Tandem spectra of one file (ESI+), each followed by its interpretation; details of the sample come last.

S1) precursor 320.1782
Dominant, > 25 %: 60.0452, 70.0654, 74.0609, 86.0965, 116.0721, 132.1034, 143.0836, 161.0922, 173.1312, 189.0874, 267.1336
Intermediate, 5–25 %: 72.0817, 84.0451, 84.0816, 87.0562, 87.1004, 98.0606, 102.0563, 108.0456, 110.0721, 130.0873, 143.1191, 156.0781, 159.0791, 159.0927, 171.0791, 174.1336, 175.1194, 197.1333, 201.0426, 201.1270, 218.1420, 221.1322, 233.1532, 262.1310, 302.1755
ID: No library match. No formula scored well. Fragments with one fitting formula: 86.0965 C5H12N+, 74.0609 C3H8NO+, 70.0654 C4H8N+. RT = 0.8 min

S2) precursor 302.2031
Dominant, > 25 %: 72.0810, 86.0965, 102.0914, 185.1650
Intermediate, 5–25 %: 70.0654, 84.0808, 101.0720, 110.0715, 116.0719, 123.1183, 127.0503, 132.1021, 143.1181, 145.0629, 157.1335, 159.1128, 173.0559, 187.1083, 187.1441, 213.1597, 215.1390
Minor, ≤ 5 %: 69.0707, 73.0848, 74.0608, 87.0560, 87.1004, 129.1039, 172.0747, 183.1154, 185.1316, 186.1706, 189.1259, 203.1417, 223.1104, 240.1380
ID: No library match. No formula scored well. Fragments with one fitting formula: 86.0965 C5H12N+, 72.0810 C4H10N+, 70.0654 C4H8N+. RT = 0.7 min

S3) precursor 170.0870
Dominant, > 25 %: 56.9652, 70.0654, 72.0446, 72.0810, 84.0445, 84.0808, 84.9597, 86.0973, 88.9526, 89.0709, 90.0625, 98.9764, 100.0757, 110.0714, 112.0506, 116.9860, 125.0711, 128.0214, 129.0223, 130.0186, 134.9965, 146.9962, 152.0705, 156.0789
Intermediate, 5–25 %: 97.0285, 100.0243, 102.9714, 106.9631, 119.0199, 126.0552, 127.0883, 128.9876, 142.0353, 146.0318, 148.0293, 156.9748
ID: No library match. No formula scored well. RT = 0.4 min

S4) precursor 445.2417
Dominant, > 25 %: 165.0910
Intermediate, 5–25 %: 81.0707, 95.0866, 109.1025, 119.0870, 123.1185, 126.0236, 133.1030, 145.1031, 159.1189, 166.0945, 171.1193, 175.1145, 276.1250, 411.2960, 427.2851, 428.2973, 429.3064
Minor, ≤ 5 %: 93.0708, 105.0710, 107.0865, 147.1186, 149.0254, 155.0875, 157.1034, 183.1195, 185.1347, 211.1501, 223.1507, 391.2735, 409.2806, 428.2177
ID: Tentative composition C20H38NaO9+. Another ion of the same compound would help confirm this. RT = 3.6 min

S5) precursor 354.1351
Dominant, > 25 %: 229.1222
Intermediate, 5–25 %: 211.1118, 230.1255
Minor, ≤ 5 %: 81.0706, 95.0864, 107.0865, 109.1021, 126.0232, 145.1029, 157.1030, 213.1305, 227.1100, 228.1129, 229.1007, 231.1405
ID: Tentative composition C17H24NO5S+. RT = 3.2 min

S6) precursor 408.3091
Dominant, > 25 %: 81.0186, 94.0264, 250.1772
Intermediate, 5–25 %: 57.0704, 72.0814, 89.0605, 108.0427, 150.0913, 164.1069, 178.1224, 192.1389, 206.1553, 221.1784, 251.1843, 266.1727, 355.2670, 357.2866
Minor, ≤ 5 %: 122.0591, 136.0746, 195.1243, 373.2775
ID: [M+NH4]+ of C24H38O4; a weak lead is 12-Ketolithocholic acid, CC(CCC(=O)O)C1CCC2C3CCC4CC(O)CCC4(C)C3CC(=O)C12C or something close to it. A better scan would help confirm this. RT = 5.8 min.
Structure candidates for C24H38O4 [M+NH4]+, most likely first: 12-Ketolithocholic acid, CC(CCC(=O)O)C1CCC2C3CCC4CC(O)CCC4(C)C3CC(=O)C12C: 0.30; 7alpha-hydroxy-3-oxo-5beta-cholan-24-oate, CC(CCC(=O)O)C1CCC2C3C(O)CC4CC(=O)CCC4(C)C3CCC12C: 0.18; CC(CCC(=O)O)C1CCC2C3CC(=O)C4CC(O)CCC4(C)C3CCC12C: 0.06; 3beta-Hydroxy-11-oxo-5beta-cholan-24-oic Acid, CC(CCC(=O)O)C1CCC2C3CCC4CC(O)CCC4(C)C3C(=O)CC12C: 0.04; 7beta-Hydroxy-12-oxo-5beta-cholan-24-oic Acid, CC(CCC(=O)O)C1CCC2C3C(O)CC4CCCCC4(C)C3CC(=O)C12C: 0.03; something else: 0.39

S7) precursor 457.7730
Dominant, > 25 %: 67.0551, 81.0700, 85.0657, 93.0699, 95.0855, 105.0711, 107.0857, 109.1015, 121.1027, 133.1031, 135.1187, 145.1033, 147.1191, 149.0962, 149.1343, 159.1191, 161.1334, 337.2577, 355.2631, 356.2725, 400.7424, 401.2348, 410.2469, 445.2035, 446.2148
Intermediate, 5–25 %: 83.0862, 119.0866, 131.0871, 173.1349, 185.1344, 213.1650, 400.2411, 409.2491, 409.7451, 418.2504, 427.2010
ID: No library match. No formula scored well. Fragments with one fitting formula: 95.0855 C7H11+, 85.0657 C5H9O+, 81.0700 C6H9+. RT = 4.1 min

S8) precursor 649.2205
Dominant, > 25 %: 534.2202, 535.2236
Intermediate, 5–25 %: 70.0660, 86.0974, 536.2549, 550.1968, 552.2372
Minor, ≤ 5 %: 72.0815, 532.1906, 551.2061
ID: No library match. No formula scored well. Fragments with one fitting formula: 86.0974 C5H12N+, 70.0660 C4H8N+. RT = 3.1 min

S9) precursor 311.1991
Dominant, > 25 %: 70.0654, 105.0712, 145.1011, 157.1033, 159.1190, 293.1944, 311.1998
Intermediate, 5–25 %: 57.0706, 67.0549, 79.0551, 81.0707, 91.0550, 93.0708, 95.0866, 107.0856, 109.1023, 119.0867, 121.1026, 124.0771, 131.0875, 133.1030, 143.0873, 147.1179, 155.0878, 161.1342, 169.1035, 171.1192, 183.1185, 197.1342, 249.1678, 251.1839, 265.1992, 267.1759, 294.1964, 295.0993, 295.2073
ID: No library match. No formula scored well. Fragments with one fitting formula: 145.1011 C11H13+, 107.0856 C8H11+, 70.0654 C4H8N+. RT = 3.0 min

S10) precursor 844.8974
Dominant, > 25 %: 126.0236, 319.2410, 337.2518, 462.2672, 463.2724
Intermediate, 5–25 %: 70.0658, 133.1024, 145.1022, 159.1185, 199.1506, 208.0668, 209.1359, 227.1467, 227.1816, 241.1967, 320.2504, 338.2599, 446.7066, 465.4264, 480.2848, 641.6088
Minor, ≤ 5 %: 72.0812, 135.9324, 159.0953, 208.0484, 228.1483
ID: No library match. No formula scored well. Fragments with one fitting formula: 145.1022 C11H13+, 70.0658 C4H8N+. RT = 3.3 min

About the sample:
Organism or sample type: Mus musculus
Instrument: Q-Exactive
Preparation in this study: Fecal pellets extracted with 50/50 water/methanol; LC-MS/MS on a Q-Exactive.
Run details: treatment: room air control; extract: 50/50 water/methanol; dose: 4 weeks; time: collection 7; material: feces; genotype: LDLR knockout; setting: On counter; cage: 11; medium: high-fat diet; latitude and longitude as deposited: 32.84 N, 117.26 W
Dataset: Mouse Fecal Metabolites
Accession: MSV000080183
